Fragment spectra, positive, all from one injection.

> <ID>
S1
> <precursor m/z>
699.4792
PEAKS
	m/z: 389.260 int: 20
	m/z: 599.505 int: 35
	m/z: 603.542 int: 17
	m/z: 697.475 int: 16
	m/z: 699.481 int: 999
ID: A weak lead: PA 36:4, C39H69O8P, [M+H]+. The selected precursor is its M+2 isotope peak. tR 572 s.

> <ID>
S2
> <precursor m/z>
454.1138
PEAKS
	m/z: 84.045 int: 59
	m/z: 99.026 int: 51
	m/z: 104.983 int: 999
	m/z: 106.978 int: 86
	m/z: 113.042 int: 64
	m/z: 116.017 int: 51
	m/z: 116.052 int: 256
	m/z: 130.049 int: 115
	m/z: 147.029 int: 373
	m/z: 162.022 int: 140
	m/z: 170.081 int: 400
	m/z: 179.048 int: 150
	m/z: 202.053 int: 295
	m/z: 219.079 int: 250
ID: Fragments with one fitting formula: 130.049 C5H8NO3+, 84.045 C4H6NO+. Ranked ion formulas (unconfirmed): C18H25NNaO9S+, score 0.12. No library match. tR 272 s.

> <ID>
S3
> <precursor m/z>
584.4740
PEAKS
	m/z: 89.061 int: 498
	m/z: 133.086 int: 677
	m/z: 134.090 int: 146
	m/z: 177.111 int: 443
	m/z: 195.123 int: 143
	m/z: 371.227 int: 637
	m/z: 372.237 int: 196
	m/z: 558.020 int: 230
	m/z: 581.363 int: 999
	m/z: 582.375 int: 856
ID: Tentative composition C30H66NO9+. tR 510 s.

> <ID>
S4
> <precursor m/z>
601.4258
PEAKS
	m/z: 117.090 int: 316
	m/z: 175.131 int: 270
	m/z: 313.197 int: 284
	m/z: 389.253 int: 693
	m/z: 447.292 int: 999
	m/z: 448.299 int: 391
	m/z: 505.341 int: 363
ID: Tentative composition C40H57O4+. A better scan would help confirm this. tR 535 s.

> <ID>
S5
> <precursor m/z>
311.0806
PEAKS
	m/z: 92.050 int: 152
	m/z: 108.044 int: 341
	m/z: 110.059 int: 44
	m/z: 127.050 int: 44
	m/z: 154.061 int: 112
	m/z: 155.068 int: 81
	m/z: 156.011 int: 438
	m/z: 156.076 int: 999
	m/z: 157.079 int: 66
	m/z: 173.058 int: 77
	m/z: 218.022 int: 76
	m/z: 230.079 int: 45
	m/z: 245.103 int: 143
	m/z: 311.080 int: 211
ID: Likely Sulfadimethoxine, COc1cc(NS(=O)(=O)c2ccc(N)cc2)nc(OC)n1 (C12H14N4O4S, [M+H]+). Class: Benzene and substituted derivatives. tR 263 s.
Candidates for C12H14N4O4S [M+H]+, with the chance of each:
Sulfadimethoxine, COc1cc(NS(=O)(=O)c2ccc(N)cc2)nc(OC)n1, p=0.79
sulphamoprine, COc1cc(OC)nc(NS(=O)(=O)c2ccc(N)cc2)n1, p=0.09
Sulfadoxine, COc1ncnc(NS(=O)(=O)c2ccc(N)cc2)c1OC, p=0.05
not listed, p=0.07
Peak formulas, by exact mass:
92.050 C6H6N+ (piece *c1ccc(N)cc1)
108.044 C6H6NO+
110.059 C6H8NO+
127.050 C5H7N2O2+
154.061 C6H8N3O2+ (piece *Nc1cc(OC)nc(OC)n1)
156.011 C6H6NO2S+ (piece *S(=O)(=O)c1ccc(N)cc1)
156.076 C6H10N3O2+ (piece *Nc1cc(OC)nc(OC)n1)
218.022 C6H8N3O4S+ (piece *S(=O)(=O)Nc1cc(OC)nc(OC)n1)
245.103 C12H13N4O2+ loss of H2O2S
311.080 C12H15N4O4S+ precursor

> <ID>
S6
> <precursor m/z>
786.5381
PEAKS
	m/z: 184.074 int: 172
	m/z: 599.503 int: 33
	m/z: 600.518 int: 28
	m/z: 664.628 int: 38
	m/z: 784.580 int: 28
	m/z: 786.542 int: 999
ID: Tentative composition C46H77NO7P+. A better scan would help confirm this. tR 605 s.
Peak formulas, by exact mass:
184.074 C12H10NO+
599.503 C39H67O4+
786.542 C46H77NO7P+ precursor

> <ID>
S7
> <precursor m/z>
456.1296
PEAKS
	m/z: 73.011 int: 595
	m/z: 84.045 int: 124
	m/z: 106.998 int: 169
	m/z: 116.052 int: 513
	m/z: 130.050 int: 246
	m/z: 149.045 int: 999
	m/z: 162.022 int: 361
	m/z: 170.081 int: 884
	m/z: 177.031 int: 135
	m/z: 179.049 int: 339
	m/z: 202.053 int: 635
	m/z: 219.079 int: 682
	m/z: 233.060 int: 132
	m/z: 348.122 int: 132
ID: Tentative composition C16H30N3O6S3+. Class: Carboxylic acids and derivatives. tR 276 s.
Peak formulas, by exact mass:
73.011 C3H5S+
84.045 C4H6NO+
106.998 C3H7S2+
116.052 C5H10NS+
130.050 C5H8NO3+
162.022 C5H8NO3S+
170.081 C8H12NO3+
202.053 C8H12NO3S+

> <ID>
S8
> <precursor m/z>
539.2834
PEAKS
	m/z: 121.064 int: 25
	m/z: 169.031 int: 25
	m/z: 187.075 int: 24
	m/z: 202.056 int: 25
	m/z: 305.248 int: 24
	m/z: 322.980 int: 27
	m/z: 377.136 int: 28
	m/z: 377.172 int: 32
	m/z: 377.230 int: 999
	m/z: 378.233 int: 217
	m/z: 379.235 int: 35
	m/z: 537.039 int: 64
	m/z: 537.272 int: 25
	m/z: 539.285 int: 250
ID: Tentative composition C26H44NaO10+. A better scan would help confirm this. tR 278 s.

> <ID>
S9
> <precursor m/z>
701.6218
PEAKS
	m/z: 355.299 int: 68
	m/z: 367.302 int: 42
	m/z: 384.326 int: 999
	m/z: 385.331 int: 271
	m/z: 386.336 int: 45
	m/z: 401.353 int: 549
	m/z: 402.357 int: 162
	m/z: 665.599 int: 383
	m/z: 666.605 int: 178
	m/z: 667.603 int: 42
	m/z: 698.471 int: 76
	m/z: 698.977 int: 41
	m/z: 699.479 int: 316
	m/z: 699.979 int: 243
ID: Tentative composition C44H81N2O4+. Class: Fatty Acyls. tR 576 s.
Candidates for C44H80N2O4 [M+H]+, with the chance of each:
CCCCCCC(O)CCCCCCCCCCC(=O)NCc1cccc(CNC(=O)CCCCCCCCCCC(O)CCCCCC)c1, p=0.28
CCCCCCC(O)CCCCCCCCCCC(=O)NCc1ccc(CNC(=O)CCCCCCCCCCC(O)CCCCCC)cc1, p=0.17
CCCCCCCC(O)CCCCCCCCCC(=O)NCc1cccc(CNC(=O)CCCCCCCCCC(O)CCCCCCC)c1, p=0.03
not listed, p=0.52
Peak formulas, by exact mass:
355.299 C25H39O+
384.326 C26H42NO+
401.353 C26H45N2O+
665.599 C44H77N2O2+ loss of 2 H2O

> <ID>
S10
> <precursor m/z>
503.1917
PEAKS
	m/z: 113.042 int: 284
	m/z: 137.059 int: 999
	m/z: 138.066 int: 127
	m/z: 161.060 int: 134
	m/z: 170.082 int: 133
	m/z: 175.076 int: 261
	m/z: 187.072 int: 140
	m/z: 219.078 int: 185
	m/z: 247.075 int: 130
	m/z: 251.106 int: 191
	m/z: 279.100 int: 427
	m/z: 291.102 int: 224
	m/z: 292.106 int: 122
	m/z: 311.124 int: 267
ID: Tentatively Dehydrodiconiferyl alcohol 4-O-beta-D-glucopyranoside, COc1cc(C2Oc3c(OC)cc(C=CCO)cc3C2CO)ccc1OC1OC(CO)C(O)C(O)C1O or a related isomer (C26H32O11, [M+H-H2O]+). Class: 2-arylbenzofuran flavonoids. tR 284 s.
Candidates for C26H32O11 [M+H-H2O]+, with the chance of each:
Dehydrodiconiferyl alcohol 4-O-beta-D-glucopyranoside, COc1cc(C2Oc3c(OC)cc(C=CCO)cc3C2CO)ccc1OC1OC(CO)C(O)C(O)C1O, p=0.62
COc1cc(C2Oc3c(OC)cc(C=CCOC4OC(CO)C(O)C(O)C4O)cc3C2CO)ccc1O, p=0.04
not listed, p=0.34
Peak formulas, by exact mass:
137.059 C8H9O2+
161.060 C10H9O2+
175.076 C11H11O2+
247.075 C17H11O2+
251.106 C17H15O2+
279.100 C18H15O3+
291.102 C19H15O3+

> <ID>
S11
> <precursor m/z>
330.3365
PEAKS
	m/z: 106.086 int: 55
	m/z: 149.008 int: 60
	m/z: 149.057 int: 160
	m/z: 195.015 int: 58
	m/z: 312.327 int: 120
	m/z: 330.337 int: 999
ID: Tentative composition C20H44NO2+. tR 423 s.

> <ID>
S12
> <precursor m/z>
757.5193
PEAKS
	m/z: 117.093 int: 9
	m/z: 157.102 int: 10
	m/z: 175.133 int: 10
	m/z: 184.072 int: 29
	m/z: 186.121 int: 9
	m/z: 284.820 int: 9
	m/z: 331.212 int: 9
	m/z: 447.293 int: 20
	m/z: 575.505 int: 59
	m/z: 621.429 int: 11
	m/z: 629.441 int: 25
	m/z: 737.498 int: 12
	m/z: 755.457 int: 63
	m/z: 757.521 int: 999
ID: Tentative composition C41H75NO9P+. The selected precursor is its M+1 isotope peak. tR 597 s.

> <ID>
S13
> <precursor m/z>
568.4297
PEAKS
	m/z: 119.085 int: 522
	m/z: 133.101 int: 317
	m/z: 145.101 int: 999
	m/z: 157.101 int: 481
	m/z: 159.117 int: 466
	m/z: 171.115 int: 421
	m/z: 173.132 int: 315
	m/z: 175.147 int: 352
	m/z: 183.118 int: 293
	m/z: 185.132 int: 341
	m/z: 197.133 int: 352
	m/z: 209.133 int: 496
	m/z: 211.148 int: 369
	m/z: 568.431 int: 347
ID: Fragments with one fitting formula: 173.132 C13H17+, 159.117 C12H15+, 157.101 C12H13+, 145.101 C11H13+, 133.101 C10H13+, 119.085 C9H11+. Ranked ion formulas (unconfirmed): C31H58N3O6+, score 0.17. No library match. tR 581 s.

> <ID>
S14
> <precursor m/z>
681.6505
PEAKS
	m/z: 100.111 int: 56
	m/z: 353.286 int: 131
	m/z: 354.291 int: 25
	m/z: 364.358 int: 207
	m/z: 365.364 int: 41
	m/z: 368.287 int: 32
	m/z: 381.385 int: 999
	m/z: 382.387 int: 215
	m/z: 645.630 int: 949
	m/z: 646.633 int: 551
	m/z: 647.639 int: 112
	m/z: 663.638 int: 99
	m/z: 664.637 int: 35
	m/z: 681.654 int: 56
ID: Tentatively CCCCCCC(O)CCCCCCCCCCC(=O)NCCCCCCNC(=O)CCCCCCCCCCC(O)CCCCCC or a related isomer (C42H84N2O4, [M+H]+). Class: Fatty Acyls. tR 579 s.
Candidates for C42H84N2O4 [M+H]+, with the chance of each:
CCCCCCC(O)CCCCCCCCCCC(=O)NCCCCCCNC(=O)CCCCCCCCCCC(O)CCCCCC, p=0.51
CCCCCCCCC(O)CCCCCCCCC(=O)NCCCCCCNC(=O)CCCCCCCCC(O)CCCCCCCC, p=0.04
not listed, p=0.45
Peak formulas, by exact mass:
100.111 C6H14N+
364.358 C24H46NO+
381.385 C24H49N2O+
645.630 C42H81N2O2+ loss of 2 H2O
663.638 C42H83N2O3+ loss of H2O
681.654 C42H85N2O4+ precursor

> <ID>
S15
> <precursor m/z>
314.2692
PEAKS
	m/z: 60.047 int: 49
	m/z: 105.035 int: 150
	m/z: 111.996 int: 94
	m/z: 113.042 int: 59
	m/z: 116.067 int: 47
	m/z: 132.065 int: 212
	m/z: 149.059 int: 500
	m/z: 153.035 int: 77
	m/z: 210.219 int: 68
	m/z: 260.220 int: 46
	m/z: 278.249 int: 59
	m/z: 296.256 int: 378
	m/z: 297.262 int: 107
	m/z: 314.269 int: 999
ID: C18H36NO3+; most likely C18H35NO3 as [M+H]+. No structure assigned. tR 351 s.

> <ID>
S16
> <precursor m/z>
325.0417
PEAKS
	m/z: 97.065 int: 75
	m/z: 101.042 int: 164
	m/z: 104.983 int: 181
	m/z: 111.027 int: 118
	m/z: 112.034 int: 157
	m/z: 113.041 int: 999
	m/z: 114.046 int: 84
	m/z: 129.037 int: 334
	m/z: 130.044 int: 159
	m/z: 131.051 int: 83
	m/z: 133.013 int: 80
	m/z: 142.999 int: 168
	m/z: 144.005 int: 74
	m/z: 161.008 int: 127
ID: Fragments with one fitting formula: 97.065 C6H9O+. Ranked ion formulas (unconfirmed): C12H13N4O3S2+, score 0.49. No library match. tR 323 s.

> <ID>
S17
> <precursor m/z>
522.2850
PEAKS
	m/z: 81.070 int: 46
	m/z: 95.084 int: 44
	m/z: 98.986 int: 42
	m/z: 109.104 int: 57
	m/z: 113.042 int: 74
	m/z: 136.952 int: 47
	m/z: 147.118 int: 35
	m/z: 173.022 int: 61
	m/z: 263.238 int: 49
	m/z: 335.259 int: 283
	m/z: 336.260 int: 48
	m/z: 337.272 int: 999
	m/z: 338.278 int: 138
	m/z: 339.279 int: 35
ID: A weak lead: LPS 18:2, C24H44NO9P, [M+H]+. tR 397 s.
Peak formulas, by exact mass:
81.070 C6H9+
95.084 C7H11+
263.238 C18H31O+
337.272 C21H37O3+

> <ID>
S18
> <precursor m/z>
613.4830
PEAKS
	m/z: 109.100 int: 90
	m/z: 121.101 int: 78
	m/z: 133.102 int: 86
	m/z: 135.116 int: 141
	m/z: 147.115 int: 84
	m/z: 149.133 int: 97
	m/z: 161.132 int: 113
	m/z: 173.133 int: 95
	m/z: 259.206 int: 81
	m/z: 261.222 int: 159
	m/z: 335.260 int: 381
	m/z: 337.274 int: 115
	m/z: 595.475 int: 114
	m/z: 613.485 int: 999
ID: Ion formula C39H65O5+; adduct and structure open. Class: Glycerolipids. tR 577 s.
Peak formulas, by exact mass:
109.100 C8H13+
121.101 C9H13+
133.102 C10H13+
135.116 C10H15+
149.133 C11H17+
161.132 C12H17+
173.133 C13H17+
259.206 C18H27O+
261.222 C18H29O+
337.274 C21H37O3+
613.485 C39H65O5+ precursor

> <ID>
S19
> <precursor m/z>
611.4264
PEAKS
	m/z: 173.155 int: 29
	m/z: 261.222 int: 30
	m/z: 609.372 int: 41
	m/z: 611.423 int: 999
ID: Tentative composition C36H60NaO6+. A better scan would help confirm this. tR 615 s.

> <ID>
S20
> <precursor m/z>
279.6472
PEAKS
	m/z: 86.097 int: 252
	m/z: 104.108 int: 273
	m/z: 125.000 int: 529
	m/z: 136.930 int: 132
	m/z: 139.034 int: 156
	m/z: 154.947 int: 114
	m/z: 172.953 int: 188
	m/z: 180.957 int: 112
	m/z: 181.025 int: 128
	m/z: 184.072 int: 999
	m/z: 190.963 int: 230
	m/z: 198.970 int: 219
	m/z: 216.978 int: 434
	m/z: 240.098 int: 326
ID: No formula scored well. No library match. tR 403 s.

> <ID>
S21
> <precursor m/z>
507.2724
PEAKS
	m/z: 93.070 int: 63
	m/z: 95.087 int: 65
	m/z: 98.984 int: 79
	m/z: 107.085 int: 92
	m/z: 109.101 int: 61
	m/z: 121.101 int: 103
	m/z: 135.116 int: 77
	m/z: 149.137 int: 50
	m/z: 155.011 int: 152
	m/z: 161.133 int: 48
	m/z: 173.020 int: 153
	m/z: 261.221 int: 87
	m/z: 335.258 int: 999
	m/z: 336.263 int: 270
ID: Probably LPG 18:3, C24H43O9P, as [M+H]+. tR 397 s.
Peak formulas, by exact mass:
93.070 C7H9+
98.984 H4O4P+
107.085 C8H11+
109.101 C8H13+
121.101 C9H13+
135.116 C10H15+
161.133 C12H17+
173.020 C3H10O6P+
261.221 C18H29O+
335.258 C21H35O3+

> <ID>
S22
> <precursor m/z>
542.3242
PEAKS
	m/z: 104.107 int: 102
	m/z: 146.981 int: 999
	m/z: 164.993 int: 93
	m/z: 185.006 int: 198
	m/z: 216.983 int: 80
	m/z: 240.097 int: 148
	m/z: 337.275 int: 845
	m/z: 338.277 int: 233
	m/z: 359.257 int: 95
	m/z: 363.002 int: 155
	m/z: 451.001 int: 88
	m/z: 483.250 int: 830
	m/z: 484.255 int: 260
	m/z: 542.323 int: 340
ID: C26H50NNaO7P+; most likely C26H50NO7P as [M+Na]+. No structure assigned. Class: Glycerophospholipids. tR 404 s.
Peak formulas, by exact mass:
104.107 C5H14NO+
146.981 C2H5NaO4P+
337.275 C21H37O3+
483.250 C23H41NaO7P+ loss of C3H9N
542.323 C26H50NNaO7P+ precursor

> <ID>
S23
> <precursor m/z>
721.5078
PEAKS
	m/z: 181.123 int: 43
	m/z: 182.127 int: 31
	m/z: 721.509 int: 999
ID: Tentative composition C36H74NaO12+. Another ion of the same compound would help confirm this. tR 506 s.

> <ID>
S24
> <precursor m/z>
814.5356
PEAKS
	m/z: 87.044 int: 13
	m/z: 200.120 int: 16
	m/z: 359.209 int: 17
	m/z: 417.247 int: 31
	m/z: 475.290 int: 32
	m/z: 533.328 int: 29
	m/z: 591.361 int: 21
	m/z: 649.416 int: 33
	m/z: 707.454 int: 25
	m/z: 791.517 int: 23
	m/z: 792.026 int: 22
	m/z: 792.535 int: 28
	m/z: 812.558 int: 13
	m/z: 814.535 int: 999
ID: Tentative composition C47H77NO8P+. A better scan would help confirm this. tR 638 s.

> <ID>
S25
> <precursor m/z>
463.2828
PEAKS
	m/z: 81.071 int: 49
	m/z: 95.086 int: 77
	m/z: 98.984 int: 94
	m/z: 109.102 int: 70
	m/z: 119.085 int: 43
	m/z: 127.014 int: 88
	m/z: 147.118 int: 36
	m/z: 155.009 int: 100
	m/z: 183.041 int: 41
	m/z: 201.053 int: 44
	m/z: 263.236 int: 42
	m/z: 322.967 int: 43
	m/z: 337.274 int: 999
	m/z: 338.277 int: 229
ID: Tentatively CCCCCC=CCC=CCCCCCCCC(=O)OCC(O)COP(=O)(O)OCC or a related isomer (C23H43O7P, [M+H]+). Class: Glycerophospholipids. tR 450 s.
Candidates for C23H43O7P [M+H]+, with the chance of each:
CCCCCC=CCC=CCCCCCCCC(=O)OCC(O)COP(=O)(O)OCC, p=0.41
CCCCCC=CCC=CCCCCCCCC(=O)OC(CO)COP(=O)(O)OCC (in silico), p=0.05
not listed, p=0.54
Peak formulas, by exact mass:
81.071 C6H9+
95.086 C7H11+
98.984 H4O4P+
119.085 C9H11+
127.014 C2H8O4P+
155.009 C3H8O5P+
183.041 C5H12O5P+
201.053 C5H14O6P+
263.236 C18H31O+
337.274 C21H37O3+

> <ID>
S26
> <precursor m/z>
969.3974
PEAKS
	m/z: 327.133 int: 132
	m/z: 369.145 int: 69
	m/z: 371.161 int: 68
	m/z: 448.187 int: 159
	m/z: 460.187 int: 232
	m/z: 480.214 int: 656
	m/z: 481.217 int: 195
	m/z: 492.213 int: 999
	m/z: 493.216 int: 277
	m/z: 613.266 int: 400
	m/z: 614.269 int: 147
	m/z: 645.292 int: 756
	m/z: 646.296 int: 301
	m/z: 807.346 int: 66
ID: C47H61N4O18+; most likely C47H60N4O18 as [M+H]+. No structure assigned. Class: Tetrapyrroles and derivatives. A better scan would help confirm this. tR 266 s.
Peak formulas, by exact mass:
327.133 C18H19N2O4+
369.145 C20H21N2O5+
371.161 C20H23N2O5+
645.292 C35H41N4O8+

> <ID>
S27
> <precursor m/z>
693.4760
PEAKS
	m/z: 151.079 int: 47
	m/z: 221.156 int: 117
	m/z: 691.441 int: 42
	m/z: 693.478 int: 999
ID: Tentative composition C34H70NaO12+. Another ion of the same compound would help confirm this. tR 465 s.

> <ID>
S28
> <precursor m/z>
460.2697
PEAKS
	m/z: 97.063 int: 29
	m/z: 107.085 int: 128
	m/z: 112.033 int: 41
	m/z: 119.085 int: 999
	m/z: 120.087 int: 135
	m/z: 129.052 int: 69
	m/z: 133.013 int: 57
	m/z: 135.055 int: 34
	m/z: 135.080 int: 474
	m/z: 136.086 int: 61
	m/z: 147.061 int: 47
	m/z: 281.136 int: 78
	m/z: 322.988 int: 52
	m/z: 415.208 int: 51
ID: Tentative composition C26H38NO6+. A better scan would help confirm this. tR 379 s.
Peak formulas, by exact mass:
107.085 C8H11+
119.085 C9H11+
133.013 C4H5O5+
135.080 C9H11O+
281.136 C15H21O5+

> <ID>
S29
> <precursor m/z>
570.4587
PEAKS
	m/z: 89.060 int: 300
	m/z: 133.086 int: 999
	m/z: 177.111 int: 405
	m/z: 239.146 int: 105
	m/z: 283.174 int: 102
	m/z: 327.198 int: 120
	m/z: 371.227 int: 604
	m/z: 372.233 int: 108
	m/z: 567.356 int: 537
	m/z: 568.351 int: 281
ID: C29H64NO9+; most likely C29H60O9 as [M+NH4]+. No structure assigned. Class: Organooxygen compounds. tR 489 s.
Candidates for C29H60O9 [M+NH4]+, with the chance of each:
CCCCCCCCCCCC(C)OCCOCCOCCOCCOCCOCCOCCOCCO, p=0.27
CCCCCCCCCCCCCOCCOCCOCCOCCOCCOCCOCCOCCO, p=0.18
not listed, p=0.55
Peak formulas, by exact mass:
89.060 C4H9O2+
133.086 C6H13O3+
177.111 C8H17O4+
283.174 C12H27O7+
371.227 C16H35O9+

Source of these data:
Source given for the study: food metagenome
Instrument: maXis
Method: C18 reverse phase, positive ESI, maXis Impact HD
Material: food
Project: GFOP - Food - Plate1-26;28
Keywords: Food, Global FoodOmics, GFOP, Beverage
Accession: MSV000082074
